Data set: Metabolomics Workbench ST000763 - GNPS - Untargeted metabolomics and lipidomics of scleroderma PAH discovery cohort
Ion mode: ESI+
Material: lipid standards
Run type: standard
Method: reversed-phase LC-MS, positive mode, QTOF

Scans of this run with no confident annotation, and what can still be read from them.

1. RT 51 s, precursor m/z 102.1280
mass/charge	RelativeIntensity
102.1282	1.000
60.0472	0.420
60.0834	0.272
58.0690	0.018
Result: Best ion formula, uncertain: C6H16N+.

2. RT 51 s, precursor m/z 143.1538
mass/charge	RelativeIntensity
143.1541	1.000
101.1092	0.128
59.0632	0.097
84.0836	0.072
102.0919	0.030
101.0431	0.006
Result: Best ion formula, uncertain: C8H19N2+. Another ion of the same compound would help confirm this.

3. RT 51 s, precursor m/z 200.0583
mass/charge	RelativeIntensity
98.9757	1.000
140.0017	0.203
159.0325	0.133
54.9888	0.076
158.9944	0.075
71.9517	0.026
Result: Probably not a sample metabolite as such: calcium adduct ion, CaC7H14NO3+. Confidence 0.58.

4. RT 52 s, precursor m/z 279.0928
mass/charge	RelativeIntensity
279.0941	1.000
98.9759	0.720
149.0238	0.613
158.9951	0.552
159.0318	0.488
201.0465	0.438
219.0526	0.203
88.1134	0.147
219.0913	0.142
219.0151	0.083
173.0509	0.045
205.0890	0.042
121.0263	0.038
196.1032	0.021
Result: The ion is C18H16OP+. Some main peaks are unassigned, so the spectrum may be mixed.

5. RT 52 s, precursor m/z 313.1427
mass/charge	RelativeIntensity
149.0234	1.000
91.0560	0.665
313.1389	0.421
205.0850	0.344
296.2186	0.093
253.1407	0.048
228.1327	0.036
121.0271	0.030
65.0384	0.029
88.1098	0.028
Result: [M+H]+ of C19H20O4; probably Benzyl butyl phthalate, CCCCOC(=O)c1ccccc1C(=O)OCc1ccccc1 or a near isomer. This scan alone may not settle the call. Confidence 0.77.
Peaks:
- 149.0234 C8H5O3+
- 205.0850 C12H13O3+
Structure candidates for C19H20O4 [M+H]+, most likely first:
- Benzyl butyl phthalate, CCCCOC(=O)c1ccccc1C(=O)OCc1ccccc1: 0.77
- something else: 0.23

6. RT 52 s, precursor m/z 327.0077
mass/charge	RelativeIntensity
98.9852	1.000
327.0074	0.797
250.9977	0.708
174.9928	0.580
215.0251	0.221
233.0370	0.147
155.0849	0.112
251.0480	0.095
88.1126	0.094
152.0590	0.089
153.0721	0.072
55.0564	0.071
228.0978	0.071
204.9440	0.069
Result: The ion is C9H19Cl3O4P+. This scan alone may not settle the call.

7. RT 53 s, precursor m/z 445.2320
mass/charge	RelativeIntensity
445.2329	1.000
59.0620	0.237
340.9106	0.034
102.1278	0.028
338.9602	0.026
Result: The ion is C24H33N2O6+. Another ion of the same compound would help confirm this.

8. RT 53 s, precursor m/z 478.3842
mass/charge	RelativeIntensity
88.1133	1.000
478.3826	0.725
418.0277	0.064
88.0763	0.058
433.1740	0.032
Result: Small ions: 88.1133 C5H14N+, 88.0763 C4H10NO+. No confident formula. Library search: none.

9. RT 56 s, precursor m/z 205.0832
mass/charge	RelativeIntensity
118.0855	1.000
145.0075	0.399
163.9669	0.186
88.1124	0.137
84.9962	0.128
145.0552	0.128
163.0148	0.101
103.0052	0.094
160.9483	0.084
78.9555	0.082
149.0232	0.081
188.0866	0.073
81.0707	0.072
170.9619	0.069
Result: Small ions: 88.1124 C5H14N+, 81.0707 C6H9+. No confident formula. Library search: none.

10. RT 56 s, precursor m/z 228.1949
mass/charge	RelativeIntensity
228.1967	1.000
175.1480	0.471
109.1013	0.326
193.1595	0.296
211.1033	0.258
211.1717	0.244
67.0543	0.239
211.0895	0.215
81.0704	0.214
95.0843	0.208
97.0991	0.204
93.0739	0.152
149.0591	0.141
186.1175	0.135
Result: [M+H]+ of C13H25NO2, probably 1-(heptan-2-ylamino)cyclopentane-1-carboxylic acid, CCCCCC(C)NC1(C(=O)O)CCCC1. Confidence 0.76.
Peaks:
- 67.0543 C5H7+
- 81.0704 C6H9+
- 95.0843 C7H11+
- 109.1013 C8H13+
- 175.1480 C13H19+ (loss of 2 H2O + NH3)
- 193.1595 C13H21O+ (loss of H2O + NH3)
- 228.1967 C13H26NO2+ precursor
Structure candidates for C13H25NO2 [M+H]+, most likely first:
- 1-(heptan-2-ylamino)cyclopentane-1-carboxylic acid, CCCCCC(C)NC1(C(=O)O)CCCC1: 0.76
- something else: 0.24

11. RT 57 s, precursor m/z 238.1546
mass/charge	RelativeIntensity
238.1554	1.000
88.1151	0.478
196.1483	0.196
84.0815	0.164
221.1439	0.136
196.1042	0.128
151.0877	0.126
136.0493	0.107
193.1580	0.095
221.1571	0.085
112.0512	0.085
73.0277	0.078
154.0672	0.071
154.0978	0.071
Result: Best ion formula, uncertain: C12H20N3O2+. This scan alone may not settle the call.

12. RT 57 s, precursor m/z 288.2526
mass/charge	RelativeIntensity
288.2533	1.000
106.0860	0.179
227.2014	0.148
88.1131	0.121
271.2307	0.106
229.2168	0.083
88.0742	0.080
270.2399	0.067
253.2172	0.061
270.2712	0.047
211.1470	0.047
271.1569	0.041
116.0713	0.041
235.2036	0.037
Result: Tentatively Lauryl diethanolamide, CCCCCCCCCCCC(=O)N(CCO)CCO or a related isomer (C16H33NO3, [M+H]+). Likely class: Fatty Acyls. Confidence 0.56.
Peaks:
- 88.1131 C5H14N+
- 106.0860 C4H12NO2+
- 116.0713 C5H10NO2+
- 227.2014 C14H27O2+ (loss of C2H7NO)
- 229.2168 C14H29O2+ (loss of C2H5NO)
- 253.2172 C16H29O2+ (loss of H2O + NH3)
- 288.2533 C16H34NO3+ precursor
Structure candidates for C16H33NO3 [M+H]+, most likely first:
- Lauryl diethanolamide, CCCCCCCCCCCC(=O)N(CCO)CCO: 0.56
- something else: 0.44

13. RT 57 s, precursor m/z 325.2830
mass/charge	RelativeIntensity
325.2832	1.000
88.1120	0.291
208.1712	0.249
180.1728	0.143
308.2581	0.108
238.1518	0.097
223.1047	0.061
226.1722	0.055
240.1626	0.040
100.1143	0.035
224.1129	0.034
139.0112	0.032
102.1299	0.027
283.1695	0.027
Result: Neutral losses: NH3 to 308.2581. Small ions: 88.1120 C5H14N+. No confident formula. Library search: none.

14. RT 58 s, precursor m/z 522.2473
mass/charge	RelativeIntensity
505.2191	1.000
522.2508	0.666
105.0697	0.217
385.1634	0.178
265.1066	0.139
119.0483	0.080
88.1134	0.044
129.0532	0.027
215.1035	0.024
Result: Neutral losses: NH3 to 505.2191. Small ions: 105.0697 C8H9+. No confident formula. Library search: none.

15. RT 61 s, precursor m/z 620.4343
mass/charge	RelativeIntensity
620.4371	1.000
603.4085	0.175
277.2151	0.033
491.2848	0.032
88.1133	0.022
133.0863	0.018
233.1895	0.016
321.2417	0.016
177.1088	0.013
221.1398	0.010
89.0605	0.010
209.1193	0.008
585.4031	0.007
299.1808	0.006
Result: [M+NH4]+ of C32H58O10; best candidate, uncertain: Igepal CA, CC(C)(C)CC(C)(C)c1ccc(OCCOCCOCCOCCOCCOCCOCCOCCOCCO)cc1. Likely class: Benzene and substituted derivatives. Confidence 0.56.
Peaks:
- 89.0605 C4H9O2+
- 133.0863 C6H13O3+
- 221.1398 C10H21O5+
- 233.1895 C16H25O+
- 277.2151 C18H29O2+
- 321.2417 C20H33O3+
- 491.2848 C24H43O10+
- 603.4085 C32H59O10+ (loss of NH3)
- 620.4371 C32H62NO10+ precursor
Structure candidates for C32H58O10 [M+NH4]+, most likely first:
- Igepal CA, CC(C)(C)CC(C)(C)c1ccc(OCCOCCOCCOCCOCCOCCOCCOCCOCCO)cc1: 0.56
- CCCCCCCCc1ccc(OCCOCCOCCOCCOCCOCCOCCOCCOCCO)cc1: 0.13
- something else: 0.31

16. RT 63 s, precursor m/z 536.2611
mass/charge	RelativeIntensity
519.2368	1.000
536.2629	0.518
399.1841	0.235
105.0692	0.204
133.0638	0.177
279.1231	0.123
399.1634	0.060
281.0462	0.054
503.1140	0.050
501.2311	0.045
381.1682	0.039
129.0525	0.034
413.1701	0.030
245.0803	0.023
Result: Neutral losses: NH3 to 519.2368. No confident formula. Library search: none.

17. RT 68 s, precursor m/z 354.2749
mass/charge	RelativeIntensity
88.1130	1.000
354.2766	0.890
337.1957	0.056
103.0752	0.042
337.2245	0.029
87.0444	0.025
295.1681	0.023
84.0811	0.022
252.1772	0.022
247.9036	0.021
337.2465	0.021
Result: Ranked ion formulas (unconfirmed): C19H36N3O3+ (score 0.86, explains 48%). Top candidate: [M+H]+ of C19H35N3O3. Assuming C19H36N3O3+: peaks explained: 103.0752 C5H11O2+, 88.1130 C5H14N+. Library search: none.

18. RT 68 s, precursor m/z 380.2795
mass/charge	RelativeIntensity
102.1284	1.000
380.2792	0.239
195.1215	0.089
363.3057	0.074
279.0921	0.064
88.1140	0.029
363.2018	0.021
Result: Small ions: 102.1284 C6H16N+. Ranked ion formulas (unconfirmed): C22H38NO4+ (score 0.35, explains 37%). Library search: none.

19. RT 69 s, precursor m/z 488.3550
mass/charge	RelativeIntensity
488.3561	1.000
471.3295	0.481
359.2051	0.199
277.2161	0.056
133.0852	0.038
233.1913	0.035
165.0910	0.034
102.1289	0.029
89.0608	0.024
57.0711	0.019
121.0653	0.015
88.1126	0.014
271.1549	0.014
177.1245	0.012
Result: Tentatively CC(C)(C)CC(C)(C)c1ccc(OCCOCCOCCOCCOCCOCCO)cc1 or a related isomer (C26H46O7, [M+NH4]+). Likely class: Benzene and substituted derivatives. Confidence 0.53.
Peaks:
- 57.0711 C4H9+
- 165.0910 C10H13O2+
- 233.1913 C16H25O+
- 359.2051 C18H31O7+
- 471.3295 C26H47O7+ (loss of NH3)
- 488.3561 C26H50NO7+ precursor
Structure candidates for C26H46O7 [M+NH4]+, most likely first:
- CC(C)(C)CC(C)(C)c1ccc(OCCOCCOCCOCCOCCOCCO)cc1: 0.45
- something else: 0.55

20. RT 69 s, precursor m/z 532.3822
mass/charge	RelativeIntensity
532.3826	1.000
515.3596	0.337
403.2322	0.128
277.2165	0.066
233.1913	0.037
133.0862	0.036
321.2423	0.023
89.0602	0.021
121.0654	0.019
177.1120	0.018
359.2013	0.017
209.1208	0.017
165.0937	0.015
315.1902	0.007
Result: [M+NH4]+ of C28H50O8, probably CC(C)(C)CC(C)(C)c1ccc(OCCOCCOCCOCCOCCOCCOCCO)cc1. Confidence 0.75.
Peaks:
- 121.0654 C8H9O+
- 233.1913 C16H25O+ (piece *CCOc1ccc(C(C)(C)CC(C)(C)C)cc1)
- 277.2165 C18H29O2+ (piece *CCOCCOc1ccc(C(C)(C)CC(C)(C)C)cc1)
- 403.2322 C20H35O8+ (piece *c1ccc(OCCOCCOCCOCCOCCOCCOCCO)cc1)
- 515.3596 C28H51O8+ (loss of NH3)
- 532.3826 C28H54NO8+ precursor
Structure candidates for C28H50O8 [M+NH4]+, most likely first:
- CC(C)(C)CC(C)(C)c1ccc(OCCOCCOCCOCCOCCOCCOCCO)cc1: 0.75
- CCCCCC(C)(C)c1ccc(OCCOCCOCCOCCOCCOCCOCCO)cc1: 0.04
- something else: 0.21

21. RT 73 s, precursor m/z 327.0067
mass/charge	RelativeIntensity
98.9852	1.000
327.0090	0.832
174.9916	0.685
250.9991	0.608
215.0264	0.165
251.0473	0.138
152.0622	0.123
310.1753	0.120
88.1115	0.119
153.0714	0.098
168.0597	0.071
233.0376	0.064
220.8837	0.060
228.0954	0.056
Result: Likely formula C9H18Cl3O4P ([M+H]+, ion C9H19Cl3O4P+).

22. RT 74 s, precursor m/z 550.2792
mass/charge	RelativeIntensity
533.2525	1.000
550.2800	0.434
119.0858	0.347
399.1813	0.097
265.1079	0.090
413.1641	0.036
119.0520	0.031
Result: Best ion formula, uncertain: C32H40NO7+. Confidence 0.58.
Peaks:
- 119.0858 C9H11+
- 265.1079 C14H17O5+
- 399.1813 C23H27O6+
- 533.2525 C32H37O7+ (loss of NH3)
- 550.2800 C32H40NO7+ precursor

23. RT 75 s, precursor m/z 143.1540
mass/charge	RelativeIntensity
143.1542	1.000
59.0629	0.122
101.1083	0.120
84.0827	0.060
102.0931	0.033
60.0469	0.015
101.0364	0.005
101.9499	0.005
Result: Likely formula C8H18N2 ([M+H]+, ion C8H19N2+).

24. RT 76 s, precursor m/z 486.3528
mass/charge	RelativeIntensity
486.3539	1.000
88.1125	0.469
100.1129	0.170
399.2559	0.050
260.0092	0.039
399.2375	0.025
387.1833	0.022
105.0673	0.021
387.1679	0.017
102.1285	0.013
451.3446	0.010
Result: Small ions: 100.1129 C6H14N+, 88.1125 C5H14N+. Ranked ion formulas (unconfirmed): C25H48N3O6+ (score 0.11, explains 69%). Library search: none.

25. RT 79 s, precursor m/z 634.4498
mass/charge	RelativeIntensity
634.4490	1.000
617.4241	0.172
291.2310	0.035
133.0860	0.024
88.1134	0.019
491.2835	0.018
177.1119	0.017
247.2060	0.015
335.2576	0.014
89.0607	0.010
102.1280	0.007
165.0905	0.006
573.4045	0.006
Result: [M+NH4]+ of C33H60O10; best candidate, uncertain: Nonoxynol-9, CCCCCCCCCc1ccc(OCCOCCOCCOCCOCCOCCOCCOCCOCCO)cc1. Likely class: Phenol ethers. Confidence 0.65.
Peaks:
- 89.0607 C4H9O2+
- 133.0860 C6H13O3+
- 177.1119 C8H17O4+
- 247.2060 C17H27O+
- 291.2310 C19H31O2+
- 335.2576 C21H35O3+
- 491.2835 C24H43O10+
- 617.4241 C33H61O10+ (loss of NH3)
- 634.4490 C33H64NO10+ precursor
Structure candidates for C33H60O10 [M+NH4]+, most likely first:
- Nonoxynol-9, CCCCCCCCCc1ccc(OCCOCCOCCOCCOCCOCCOCCOCCOCCO)cc1: 0.65
- CCC(C)CCC(CC)c1ccc(OCCOCCOCCOCCOCCOCCOCCOCCOCCO)cc1: 0.07
- CCC(C)CC(C)(CC)c1ccc(OCCOCCOCCOCCOCCOCCOCCOCCOCCO)cc1: 0.06
- CCCCCCC(C)(C)c1ccc(OCCOCCOCCOCCOCCOCCOCCOCCOCCO)cc1: 0.04
- something else: 0.18

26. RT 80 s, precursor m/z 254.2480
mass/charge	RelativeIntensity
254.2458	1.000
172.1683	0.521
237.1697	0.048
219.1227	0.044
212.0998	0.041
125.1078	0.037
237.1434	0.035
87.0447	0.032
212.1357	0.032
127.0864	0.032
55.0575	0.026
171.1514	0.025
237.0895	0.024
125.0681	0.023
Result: Likely formula C16H31NO ([M+H]+, ion C16H32NO+). Confidence 0.80.
Peaks:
- 172.1683 C10H22NO+ (loss of C6H10)
- 254.2458 C16H32NO+ precursor
Structure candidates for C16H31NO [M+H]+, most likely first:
- N-cyclohexyldecanamide, CCCCCCCCCC(=O)NC1CCCCC1: 0.15
- something else: 0.85

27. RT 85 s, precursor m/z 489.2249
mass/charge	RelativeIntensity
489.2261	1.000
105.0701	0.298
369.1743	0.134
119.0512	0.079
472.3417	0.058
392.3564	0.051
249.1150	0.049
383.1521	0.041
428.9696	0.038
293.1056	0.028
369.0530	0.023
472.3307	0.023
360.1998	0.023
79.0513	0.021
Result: Small ions: 105.0701 C8H9+. No confident formula. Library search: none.

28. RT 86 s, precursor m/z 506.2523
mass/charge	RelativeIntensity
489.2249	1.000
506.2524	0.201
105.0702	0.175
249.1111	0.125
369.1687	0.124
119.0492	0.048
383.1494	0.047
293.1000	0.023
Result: Best ion formula, uncertain: C30H36NO6+. Confidence 0.57.
Peaks:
- 105.0702 C8H9+
- 119.0492 C8H7O+
- 249.1111 C14H17O4+
- 369.1687 C22H25O5+
- 383.1494 C22H23O6+
- 489.2249 C30H33O6+ (loss of NH3)
- 506.2524 C30H36NO6+ precursor

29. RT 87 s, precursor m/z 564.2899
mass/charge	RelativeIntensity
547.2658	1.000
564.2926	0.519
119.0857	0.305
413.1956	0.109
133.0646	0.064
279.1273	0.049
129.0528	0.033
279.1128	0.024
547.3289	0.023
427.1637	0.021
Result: Best ion formula, uncertain: C33H42NO7+. Confidence 0.57.
Peaks:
- 119.0857 C9H11+
- 133.0646 C9H9O+
- 413.1956 C24H29O6+
- 547.2658 C33H39O7+ (loss of NH3)
- 564.2926 C33H42NO7+ precursor
